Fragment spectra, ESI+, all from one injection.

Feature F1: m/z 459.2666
major, >10%: 459.2662 [precursor]; 442.2432; 425.2203; 328.1973 [C14H26N5O4+]; 232.1395 [C8H18N5O3+]; 228.1322; 215.1124 [C8H15N4O3+]; 200.1391 [C9H18N3O2+]; 183.1119 [C9H15N2O2+]; 175.1184 [C6H15N4O2+]; 158.0928; 155.1164 [C8H15N2O+]; 141.1037; 137.0452 [C5H5N4O+]
minor, <10%: 424.2231; 211.1074 [C10H15N2O3+]; 198.0861 [C8H12N3O3+]; 181.1008; 132.1019 [C6H14NO2+]; 129.1009; 116.0696 [C5H10NO2+]; 112.0877
Interpretation: Tentative composition C18H35N8O6+. RT = 0.4 min

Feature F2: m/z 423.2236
major, >10%: 423.2245 [precursor]; 405.2109 [C20H29N4O5+ (loss of H2O)]; 405.1337; 368.2230; 366.1973; 294.1784 [C15H24N3O3+]; 249.1240 [C13H17N2O3+]; 244.0784 [C8H12N4O5+•]; 231.1114 [C13H15N2O2+]; 204.0945; 199.0725 [C11H9N3O+•]; 186.0936; 177.0858 [C6H13N2O4+]; 175.1142; 156.0749; 147.1117 [C6H15N2O2+]; 133.0534; 130.0859 [C6H12NO2+]; 129.1030; 120.0794; 116.0674; 110.0661
Interpretation: Tentative composition C20H31N4O6+. RT = 0.4 min.
Structure candidates for C20H30N4O6 [M+H]+, most likely first: glutamylphenylalanyllysine, NCCCCC(NC(=O)C(Cc1ccccc1)NC(=O)C(N)CCC(=O)O)C(=O)O: 0.15 | phenylalanylglutamyllysine, NCCCCC(NC(=O)C(CCC(=O)O)NC(=O)C(N)Cc1ccccc1)C(=O)O: 0.08 | NCCCCC(NC(=O)C(Cc1ccccc1)NC(=O)CCC(N)C(=O)O)C(=O)O (in silico): 0.04 | none of these: 0.73

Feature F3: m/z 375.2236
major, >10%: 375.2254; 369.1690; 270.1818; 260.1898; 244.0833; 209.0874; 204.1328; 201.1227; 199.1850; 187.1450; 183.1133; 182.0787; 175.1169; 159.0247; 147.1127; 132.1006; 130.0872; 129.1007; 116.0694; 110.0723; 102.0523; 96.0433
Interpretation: By mass alone: 116.0694 C5H10NO2+. RT = 0.4 min

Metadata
Organism or sample type: Mus musculus
MS platform: maXis
Preparation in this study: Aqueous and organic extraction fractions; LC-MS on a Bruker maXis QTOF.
Sample: extract: aqueous
Dataset: Mouse dataset
